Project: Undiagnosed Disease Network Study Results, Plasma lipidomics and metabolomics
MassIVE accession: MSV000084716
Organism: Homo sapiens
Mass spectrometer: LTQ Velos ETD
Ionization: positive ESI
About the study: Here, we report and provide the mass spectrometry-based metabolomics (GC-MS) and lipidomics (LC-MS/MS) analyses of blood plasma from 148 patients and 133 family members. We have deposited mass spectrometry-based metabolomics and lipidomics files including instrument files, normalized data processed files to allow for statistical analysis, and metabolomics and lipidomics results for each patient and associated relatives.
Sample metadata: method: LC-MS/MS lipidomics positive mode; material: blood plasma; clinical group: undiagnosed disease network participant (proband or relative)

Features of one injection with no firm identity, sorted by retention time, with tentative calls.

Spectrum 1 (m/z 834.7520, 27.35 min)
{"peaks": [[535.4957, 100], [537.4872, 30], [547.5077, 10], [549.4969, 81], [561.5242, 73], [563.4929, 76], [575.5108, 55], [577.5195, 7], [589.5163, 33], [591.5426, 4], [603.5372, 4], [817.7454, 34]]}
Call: Best ion formula, uncertain: C52H100NO6+. Estimated probability 0.87.
Peaks: 537.4872 C34H65O4+; 547.5077 C36H67O3+; 561.5242 C37H69O3+; 577.5195 C37H69O4+; 589.5163 C38H69O4+

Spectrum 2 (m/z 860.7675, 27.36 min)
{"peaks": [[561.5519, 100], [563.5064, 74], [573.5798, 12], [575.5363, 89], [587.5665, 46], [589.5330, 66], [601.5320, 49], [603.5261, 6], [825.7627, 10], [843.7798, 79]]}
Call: Best ion formula, uncertain: C54H102NO6+.

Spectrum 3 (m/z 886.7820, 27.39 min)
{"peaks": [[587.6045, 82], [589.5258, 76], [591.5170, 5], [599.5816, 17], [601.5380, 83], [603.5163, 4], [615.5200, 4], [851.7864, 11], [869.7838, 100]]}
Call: The ion is C56H104NO6+. Class: Glycerolipids. This scan alone may not settle the call. Estimated probability 0.92.
Peaks: 601.5380 C36H73O6+; 869.7838 C56H103NO5+•

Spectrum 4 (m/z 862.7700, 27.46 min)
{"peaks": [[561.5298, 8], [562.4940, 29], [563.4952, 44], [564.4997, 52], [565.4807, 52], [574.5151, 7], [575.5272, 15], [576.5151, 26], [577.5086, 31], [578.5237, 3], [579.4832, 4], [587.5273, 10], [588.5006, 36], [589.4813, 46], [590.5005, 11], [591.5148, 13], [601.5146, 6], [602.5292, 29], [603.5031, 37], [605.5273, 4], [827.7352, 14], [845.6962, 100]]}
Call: Best ion formula, uncertain: C54H102NO6+. The selected precursor is its M+2 isotope peak.

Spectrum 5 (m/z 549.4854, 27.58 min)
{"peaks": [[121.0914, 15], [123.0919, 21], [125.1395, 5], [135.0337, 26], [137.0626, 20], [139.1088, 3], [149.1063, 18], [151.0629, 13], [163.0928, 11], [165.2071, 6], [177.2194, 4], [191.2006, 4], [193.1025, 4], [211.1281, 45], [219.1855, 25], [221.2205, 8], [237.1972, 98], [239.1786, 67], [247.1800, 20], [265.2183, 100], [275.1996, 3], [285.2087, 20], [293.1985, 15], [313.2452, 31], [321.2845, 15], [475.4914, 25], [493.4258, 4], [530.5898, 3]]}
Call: The ion is C35H65O4+. This scan alone may not settle the call.

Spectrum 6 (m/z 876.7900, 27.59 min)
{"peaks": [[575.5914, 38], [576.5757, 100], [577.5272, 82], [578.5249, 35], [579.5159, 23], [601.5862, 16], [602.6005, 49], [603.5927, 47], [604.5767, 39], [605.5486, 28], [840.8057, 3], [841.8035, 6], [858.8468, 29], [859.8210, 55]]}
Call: Best ion formula, uncertain: C55H104NO6+. The selected precursor is its M+2 isotope peak.

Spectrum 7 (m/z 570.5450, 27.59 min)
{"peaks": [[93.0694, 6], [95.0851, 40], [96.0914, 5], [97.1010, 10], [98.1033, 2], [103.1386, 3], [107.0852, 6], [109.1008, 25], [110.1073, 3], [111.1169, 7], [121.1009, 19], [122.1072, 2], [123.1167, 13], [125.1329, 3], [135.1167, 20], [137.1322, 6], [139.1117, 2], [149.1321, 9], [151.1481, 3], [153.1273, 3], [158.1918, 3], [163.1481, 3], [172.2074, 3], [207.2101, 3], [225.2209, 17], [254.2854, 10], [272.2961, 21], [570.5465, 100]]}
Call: Low-mass fragments fit 163.1481 C12H19+, 153.1273 C10H17O+, 151.1481 C11H19+, 149.1321 C11H17+, 139.1117 C9H15O+, 137.1322 C10H17+, 135.1167 C10H15+, 123.1167 C9H15+, 121.1009 C9H13+, 111.1169 C8H15+, 109.1008 C8H13+, 107.0852 C8H11+, 97.1010 C7H13+, 95.0851 C7H11+, 93.0694 C7H9+.

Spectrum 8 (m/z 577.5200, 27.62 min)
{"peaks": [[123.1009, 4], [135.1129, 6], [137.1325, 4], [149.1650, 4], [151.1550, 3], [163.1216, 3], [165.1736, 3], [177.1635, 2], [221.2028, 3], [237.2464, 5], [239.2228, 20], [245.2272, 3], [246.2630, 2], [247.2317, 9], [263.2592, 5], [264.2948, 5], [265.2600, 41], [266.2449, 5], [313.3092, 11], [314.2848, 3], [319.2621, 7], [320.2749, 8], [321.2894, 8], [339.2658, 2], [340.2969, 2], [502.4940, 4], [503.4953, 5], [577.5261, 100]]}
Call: Low-mass fragments fit 137.1325 C10H17+, 135.1129 C5H15N2O2+.

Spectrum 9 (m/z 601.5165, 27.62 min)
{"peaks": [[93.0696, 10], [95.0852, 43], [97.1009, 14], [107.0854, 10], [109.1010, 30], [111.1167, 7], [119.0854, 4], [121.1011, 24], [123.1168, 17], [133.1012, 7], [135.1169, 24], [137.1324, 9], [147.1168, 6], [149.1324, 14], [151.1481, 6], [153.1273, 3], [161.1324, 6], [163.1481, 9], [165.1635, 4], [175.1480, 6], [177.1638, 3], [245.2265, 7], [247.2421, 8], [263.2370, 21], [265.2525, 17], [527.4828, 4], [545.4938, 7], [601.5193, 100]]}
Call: Best ion formula, uncertain: C39H69O4+. Estimated probability 0.85.
Peaks: 93.0696 C7H9+; 95.0852 C7H11+; 97.1009 C7H13+; 107.0854 C8H11+; 109.1010 C8H13+; 111.1167 C8H15+; 119.0854 C9H11+; 121.1011 C9H13+; 123.1168 C9H15+; 133.1012 C10H13+; 135.1169 C10H15+; 137.1324 C10H17+; 147.1168 C11H15+; 149.1324 C11H17+; 151.1481 C11H19+; 153.1273 C10H17O+; 161.1324 C12H17+; 163.1481 C12H19+; 165.1635 C12H21+; 175.1480 C13H19+; 177.1638 C13H21+; 245.2265 C18H29+; 247.2421 C18H31+; 263.2370 C18H31O+; 265.2525 C18H33O+; 527.4828 C36H63O2+; 601.5193 C39H69O4+ (precursor)

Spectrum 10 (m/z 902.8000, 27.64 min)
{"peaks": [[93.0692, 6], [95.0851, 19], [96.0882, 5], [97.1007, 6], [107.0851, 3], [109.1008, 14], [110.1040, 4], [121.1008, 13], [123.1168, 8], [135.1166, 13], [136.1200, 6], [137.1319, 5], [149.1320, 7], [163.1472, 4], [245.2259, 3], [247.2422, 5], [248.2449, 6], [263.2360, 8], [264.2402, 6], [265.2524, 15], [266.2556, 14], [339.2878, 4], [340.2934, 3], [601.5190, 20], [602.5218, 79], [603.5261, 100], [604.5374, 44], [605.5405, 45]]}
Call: Low-mass fragments fit 149.1320 C11H17+, 135.1166 C10H15+, 123.1168 C9H15+, 121.1008 C9H13+, 109.1008 C8H13+, 97.1007 C7H13+, 95.0851 C7H11+, 93.0692 C7H9+.

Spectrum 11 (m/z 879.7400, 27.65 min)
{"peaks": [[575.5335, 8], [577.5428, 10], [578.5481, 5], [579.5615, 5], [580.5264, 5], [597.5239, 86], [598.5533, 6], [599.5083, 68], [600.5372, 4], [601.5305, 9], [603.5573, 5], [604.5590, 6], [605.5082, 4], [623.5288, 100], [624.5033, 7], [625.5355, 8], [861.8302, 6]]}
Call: The ion is C55H100NaO6+. This scan alone may not settle the call.

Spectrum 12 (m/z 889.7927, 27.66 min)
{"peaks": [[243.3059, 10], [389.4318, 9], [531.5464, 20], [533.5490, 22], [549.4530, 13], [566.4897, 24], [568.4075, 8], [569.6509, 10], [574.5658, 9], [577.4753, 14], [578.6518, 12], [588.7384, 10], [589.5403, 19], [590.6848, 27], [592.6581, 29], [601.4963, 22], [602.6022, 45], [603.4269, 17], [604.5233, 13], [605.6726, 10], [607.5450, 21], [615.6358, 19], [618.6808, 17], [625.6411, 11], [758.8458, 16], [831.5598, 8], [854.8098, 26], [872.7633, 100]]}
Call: Best ion formula, uncertain: C55H105N2O6+. This ion alone may not settle the call.

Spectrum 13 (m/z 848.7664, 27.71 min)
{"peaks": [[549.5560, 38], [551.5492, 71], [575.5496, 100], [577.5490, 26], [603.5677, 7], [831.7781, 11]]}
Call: The ion is C53H102NO6+. This scan alone may not settle the call.

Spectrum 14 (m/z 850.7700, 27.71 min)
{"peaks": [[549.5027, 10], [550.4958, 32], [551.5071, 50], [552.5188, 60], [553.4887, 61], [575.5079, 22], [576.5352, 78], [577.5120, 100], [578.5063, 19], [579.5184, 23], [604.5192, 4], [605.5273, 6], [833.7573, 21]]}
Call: Best ion formula, uncertain: C53H102NO6+. The selected precursor is its M+2 isotope peak.

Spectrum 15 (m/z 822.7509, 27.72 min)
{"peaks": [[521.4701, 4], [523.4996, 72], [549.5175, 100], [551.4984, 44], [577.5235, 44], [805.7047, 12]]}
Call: Best ion formula, uncertain: C51H100NO6+. This scan alone may not settle the call.

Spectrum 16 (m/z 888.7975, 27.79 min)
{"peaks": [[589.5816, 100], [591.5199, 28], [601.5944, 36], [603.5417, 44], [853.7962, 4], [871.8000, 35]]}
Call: Best ion formula, uncertain: C56H106NO6+.

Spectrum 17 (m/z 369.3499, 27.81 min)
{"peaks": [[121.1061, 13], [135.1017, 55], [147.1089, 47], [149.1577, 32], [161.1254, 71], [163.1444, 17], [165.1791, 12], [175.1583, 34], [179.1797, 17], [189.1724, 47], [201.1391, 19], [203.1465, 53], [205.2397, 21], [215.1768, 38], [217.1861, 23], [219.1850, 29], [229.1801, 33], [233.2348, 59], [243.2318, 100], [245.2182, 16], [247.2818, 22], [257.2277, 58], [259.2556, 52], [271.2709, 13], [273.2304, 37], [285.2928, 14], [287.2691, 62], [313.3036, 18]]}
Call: Best ion formula, uncertain: C27H45+. This scan alone may not settle the call. Much of the strong signal is not assigned to this ion.

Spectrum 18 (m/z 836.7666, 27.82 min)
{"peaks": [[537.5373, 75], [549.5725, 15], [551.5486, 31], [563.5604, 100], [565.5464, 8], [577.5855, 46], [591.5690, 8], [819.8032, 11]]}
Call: Best ion formula, uncertain: C52H102NO6+. This scan alone may not settle the call.

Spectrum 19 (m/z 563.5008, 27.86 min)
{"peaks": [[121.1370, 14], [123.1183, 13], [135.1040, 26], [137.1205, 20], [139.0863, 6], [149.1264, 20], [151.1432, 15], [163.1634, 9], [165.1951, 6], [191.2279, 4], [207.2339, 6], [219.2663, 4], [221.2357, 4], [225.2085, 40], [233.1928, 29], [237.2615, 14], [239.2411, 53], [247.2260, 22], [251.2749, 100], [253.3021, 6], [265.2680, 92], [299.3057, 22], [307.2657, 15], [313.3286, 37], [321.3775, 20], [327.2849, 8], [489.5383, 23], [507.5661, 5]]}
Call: The ion is C36H67O4+. This scan alone may not settle the call.
